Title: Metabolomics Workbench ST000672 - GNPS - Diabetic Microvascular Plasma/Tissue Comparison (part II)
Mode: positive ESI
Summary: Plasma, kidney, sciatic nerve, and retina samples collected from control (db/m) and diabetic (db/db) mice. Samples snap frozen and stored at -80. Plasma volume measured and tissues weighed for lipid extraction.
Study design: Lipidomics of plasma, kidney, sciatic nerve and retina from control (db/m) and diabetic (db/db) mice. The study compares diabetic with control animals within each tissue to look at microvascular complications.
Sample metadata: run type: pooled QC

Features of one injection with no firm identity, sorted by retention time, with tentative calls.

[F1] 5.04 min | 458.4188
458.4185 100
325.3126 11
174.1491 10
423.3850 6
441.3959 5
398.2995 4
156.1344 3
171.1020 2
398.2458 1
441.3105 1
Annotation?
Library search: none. No confident formula. Mass differences fit H2O + NH3 to 423.3850. By mass alone: 171.1020 C9H15O3+.

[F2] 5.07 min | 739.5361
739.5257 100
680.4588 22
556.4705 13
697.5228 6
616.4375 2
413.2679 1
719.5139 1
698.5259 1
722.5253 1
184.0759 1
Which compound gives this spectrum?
Best ion formula, uncertain: C39H77N2NaO7P+.

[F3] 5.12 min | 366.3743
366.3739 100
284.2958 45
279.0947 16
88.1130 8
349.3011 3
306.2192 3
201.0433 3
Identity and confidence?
Tentatively N-cyclohexyloctadecanamide, CCCCCCCCCCCCCCCCCC(=O)NC1CCCCC1 or a related isomer (C24H47NO, [M+H]+).
Candidates for C24H47NO [M+H]+, with the chance of each: N-cyclohexyloctadecanamide, CCCCCCCCCCCCCCCCCC(=O)NC1CCCCC1, p=51% | amylamine-C19:1, CCCCCCCCC=CCCCCCCCCC(=O)NCCCCC, p=5% | none of these, p=44%
Peak assignments: 366.3739 = C24H48NO+ precursor | 284.2958 = C18H38NO+ (loss of C6H10) | 88.1130 = C5H14N+

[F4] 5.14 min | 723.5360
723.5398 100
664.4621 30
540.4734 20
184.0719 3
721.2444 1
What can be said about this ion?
Best ion formula, uncertain: C39H77N2NaO6P+.

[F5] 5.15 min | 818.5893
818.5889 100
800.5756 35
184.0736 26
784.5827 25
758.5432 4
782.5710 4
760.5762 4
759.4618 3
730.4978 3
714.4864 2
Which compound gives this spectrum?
Best ion formula, uncertain: C44H85NO10P+.

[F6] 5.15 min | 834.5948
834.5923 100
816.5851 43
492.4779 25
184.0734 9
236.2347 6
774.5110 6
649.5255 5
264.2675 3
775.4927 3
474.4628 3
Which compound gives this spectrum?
Tentatively the lipid Hex2Cer 32:1;O2 (C44H83NO13, [M+H]+).
Peak assignments: 834.5923 = C44H84NO13+ precursor | 816.5851 = C44H82NO12+ (loss of H2O) | 774.5110 = C41H74O13+• | 649.5255 = C36H73O9+ | 492.4779 = C32H62NO2+ | 264.2675 = C18H34N+ | 184.0734 = C9H12O4+•

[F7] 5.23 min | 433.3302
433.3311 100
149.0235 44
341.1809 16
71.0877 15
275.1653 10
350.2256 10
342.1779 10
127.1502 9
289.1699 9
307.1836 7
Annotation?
The ion is C27H45O4+.

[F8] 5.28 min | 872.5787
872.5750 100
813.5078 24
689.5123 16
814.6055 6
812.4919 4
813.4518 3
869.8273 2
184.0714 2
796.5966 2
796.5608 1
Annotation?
Probably PC 40:6;O, C48H84NO9P, as [M+Na]+.
Peak assignments: 872.5750 = C48H84NNaO9P+ precursor | 813.5078 = C45H75NaO9P+ (loss of C3H9N)

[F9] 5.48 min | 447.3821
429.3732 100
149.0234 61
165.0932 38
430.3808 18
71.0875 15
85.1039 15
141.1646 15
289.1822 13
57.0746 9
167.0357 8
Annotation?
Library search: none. No confident formula. Mass differences fit H2O to 429.3732. By mass alone: 141.1646 C10H21+.

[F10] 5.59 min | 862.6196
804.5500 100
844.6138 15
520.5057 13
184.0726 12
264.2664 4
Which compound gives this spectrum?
Tentatively the lipid Hex2Cer 34:1;O2 (C46H87NO13, [M+H]+). This scan alone may not settle the call.
Peak assignments: 844.6138 = C46H86NO12+ (loss of H2O) | 804.5500 = C42H78NO13+ (loss of C4H10) | 184.0726 = C9H12O4+•

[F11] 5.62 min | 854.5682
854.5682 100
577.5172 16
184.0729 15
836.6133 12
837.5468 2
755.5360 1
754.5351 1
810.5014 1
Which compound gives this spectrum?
Best ion formula, uncertain: C50H81NO8P+.
Peak assignments: 854.5682 = C50H81NO8P+ precursor | 837.5468 = C50H78O8P+ (loss of NH3) | 755.5360 = C46H76O6P+ (loss of C4H5NO2) | 754.5351 = C49H73NO3P+ | 577.5172 = C37H69O4+ | 184.0729 = C5H15NO4P+

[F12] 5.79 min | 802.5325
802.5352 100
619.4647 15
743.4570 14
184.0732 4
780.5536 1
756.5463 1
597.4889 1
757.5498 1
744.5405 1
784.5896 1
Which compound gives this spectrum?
Probably PC 36:5, C44H78NO8P, as [M+Na]+.

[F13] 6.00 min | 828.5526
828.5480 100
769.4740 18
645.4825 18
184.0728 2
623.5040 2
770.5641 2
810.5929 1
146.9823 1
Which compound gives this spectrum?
The ion is C46H80NNaO8P+. Likely class: Glycerophospholipids.

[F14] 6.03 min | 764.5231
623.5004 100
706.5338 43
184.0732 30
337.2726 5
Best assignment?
The ion is C43H75NO8P+.

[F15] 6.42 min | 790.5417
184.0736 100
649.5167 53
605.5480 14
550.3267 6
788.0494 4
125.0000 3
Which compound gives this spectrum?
Best ion formula, uncertain: C45H77NO8P+. Likely class: Glycerophospholipids.
Peak assignments: 605.5480 = C39H73O4+ | 184.0736 = C5H15NO4P+
